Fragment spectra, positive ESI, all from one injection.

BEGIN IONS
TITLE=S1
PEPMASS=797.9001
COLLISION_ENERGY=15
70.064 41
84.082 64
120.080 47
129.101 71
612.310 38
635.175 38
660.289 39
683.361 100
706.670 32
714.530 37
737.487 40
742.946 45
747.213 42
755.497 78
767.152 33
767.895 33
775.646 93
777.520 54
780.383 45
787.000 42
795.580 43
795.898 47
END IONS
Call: Precursor loses CH2O to 767.895. The spectrum may be mixed. Eluted at 9.4 min.

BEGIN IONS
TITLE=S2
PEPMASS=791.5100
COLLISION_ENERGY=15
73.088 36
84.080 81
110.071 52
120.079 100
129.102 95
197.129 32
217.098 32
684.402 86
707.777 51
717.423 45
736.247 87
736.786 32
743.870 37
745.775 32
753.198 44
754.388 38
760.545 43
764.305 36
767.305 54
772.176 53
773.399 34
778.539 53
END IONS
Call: Not annotated. The spectrum may be mixed. Eluted at 9.4 min.

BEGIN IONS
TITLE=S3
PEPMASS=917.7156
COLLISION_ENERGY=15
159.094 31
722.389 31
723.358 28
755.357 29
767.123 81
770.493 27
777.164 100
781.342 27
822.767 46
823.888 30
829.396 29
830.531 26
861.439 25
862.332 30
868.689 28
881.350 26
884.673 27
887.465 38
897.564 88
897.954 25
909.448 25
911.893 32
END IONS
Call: Not annotated. The spectrum may be mixed. Eluted at 9.4 min.

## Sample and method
Mass spectrometer: Waters SYNAPT G2-S
